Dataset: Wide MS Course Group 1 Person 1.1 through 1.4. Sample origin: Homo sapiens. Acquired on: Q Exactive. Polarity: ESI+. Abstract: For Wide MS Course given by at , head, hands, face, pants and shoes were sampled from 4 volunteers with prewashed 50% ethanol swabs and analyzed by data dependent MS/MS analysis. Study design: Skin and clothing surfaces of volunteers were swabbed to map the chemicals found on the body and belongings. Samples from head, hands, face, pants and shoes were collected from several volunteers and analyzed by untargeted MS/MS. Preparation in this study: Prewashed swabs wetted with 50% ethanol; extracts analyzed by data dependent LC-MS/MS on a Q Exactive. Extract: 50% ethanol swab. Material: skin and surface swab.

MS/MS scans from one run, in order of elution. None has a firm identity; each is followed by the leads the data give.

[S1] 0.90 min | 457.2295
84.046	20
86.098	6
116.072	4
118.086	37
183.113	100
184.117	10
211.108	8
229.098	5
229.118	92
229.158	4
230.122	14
Fragment formulas: 229.118 C10H17N2O4+, 229.098 C13H13N2O2+, 211.108 C10H15N2O3+, 183.113 C9H15N2O2+, 118.086 C5H12NO2+. Best ion formula, uncertain: C20H33N4O8+. (p = 0.79)

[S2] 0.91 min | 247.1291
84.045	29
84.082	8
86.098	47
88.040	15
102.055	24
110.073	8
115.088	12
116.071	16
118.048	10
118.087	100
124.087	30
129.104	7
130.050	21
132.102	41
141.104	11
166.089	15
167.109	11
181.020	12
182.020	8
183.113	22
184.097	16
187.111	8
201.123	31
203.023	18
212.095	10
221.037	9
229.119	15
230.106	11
Peaks explained: 201.123 C9H17N2O3+, 132.102 C6H14NO2+, 118.087 C5H12NO2+. C10H19N2O5+; most likely C10H18N2O5 as [M+H]+. No structure assigned. Class: Carboxylic acids and derivatives. (p = 0.81).
Chance of each structure for C10H18N2O5 [M+H]+: gamma-glutamylvaline, CC(C)C(NC(=O)CCC(N)C(=O)O)C(=O)O 0.21; 2-amino-5-[[(1S)-1-carboxybutyl]amino]-5-oxopentanoic acid, CCCC(NC(=O)CCC(N)C(=O)O)C(=O)O 0.12; aspartylleucine, CC(C)CC(NC(=O)C(N)CC(=O)O)C(=O)O 0.05; not listed 0.62

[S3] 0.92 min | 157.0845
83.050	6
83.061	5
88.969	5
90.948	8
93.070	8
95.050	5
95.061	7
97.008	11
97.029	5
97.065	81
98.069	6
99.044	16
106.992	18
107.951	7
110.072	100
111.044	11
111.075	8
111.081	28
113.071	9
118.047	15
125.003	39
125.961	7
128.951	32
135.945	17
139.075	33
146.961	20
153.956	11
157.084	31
Best ion formula, uncertain: C6H14NaO3+. The call may need more than this one scan.

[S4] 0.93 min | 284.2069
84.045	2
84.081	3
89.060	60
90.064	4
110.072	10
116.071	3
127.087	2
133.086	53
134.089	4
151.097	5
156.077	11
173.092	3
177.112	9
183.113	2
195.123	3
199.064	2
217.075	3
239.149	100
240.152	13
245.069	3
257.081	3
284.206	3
[M+NH4]+ of C12H26O6; best candidate, uncertain: 3,6,9,12,15-Pentaoxaheptadecan-1-ol, CCOCCOCCOCCOCCOCCO. Class: Organooxygen compounds. (p = 0.53).
Chance of each structure for C12H26O6 [M+NH4]+: 3,6,9,12,15-Pentaoxaheptadecan-1-ol, CCOCCOCCOCCOCCOCCO 0.53; not listed 0.47

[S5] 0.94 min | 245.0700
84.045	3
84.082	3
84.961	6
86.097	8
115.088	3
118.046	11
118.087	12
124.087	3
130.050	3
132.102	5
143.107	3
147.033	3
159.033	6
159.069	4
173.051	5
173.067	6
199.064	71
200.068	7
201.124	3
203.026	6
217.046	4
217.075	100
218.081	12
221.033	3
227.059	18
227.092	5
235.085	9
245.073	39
Likely metal adduct ion. (p = 0.85)

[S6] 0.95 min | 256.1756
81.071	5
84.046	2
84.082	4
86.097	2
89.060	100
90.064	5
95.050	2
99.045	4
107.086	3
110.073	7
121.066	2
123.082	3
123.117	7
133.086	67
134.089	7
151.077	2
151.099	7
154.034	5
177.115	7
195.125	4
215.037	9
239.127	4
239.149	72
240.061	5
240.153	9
[M+NH4]+ of C10H22O6; best candidate, uncertain: pentaethylene glycol, OCCOCCOCCOCCOCCO. (p = 0.53).
Chance of each structure for C10H22O6 [M+NH4]+: pentaethylene glycol, OCCOCCOCCOCCOCCO 0.53; not listed 0.47

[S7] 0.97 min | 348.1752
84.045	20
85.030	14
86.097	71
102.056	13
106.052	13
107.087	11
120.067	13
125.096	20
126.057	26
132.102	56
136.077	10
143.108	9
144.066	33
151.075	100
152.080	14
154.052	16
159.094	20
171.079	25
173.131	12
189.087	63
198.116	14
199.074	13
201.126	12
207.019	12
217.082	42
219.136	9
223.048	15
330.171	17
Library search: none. Formula: undetermined. Small ions: 144.066 C6H10NO3+, 125.096 C8H13O+, 86.097 C5H12N+, 84.045 C4H6NO+. Possible markers: 86.097 (leucine or isoleucine immonium), 84.045 (glutamate or glutamine fragment).

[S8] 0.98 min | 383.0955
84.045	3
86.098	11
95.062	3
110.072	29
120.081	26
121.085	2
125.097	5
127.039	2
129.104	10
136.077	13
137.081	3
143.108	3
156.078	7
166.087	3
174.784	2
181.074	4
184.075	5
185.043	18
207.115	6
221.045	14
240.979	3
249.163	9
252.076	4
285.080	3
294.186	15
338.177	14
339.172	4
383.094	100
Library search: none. Formula: undetermined. Small ions: 166.087 C9H12NO2+, 127.039 C6H7O3+, 120.081 C8H10N+. Possible markers: 120.081 (phenylalanine immonium).
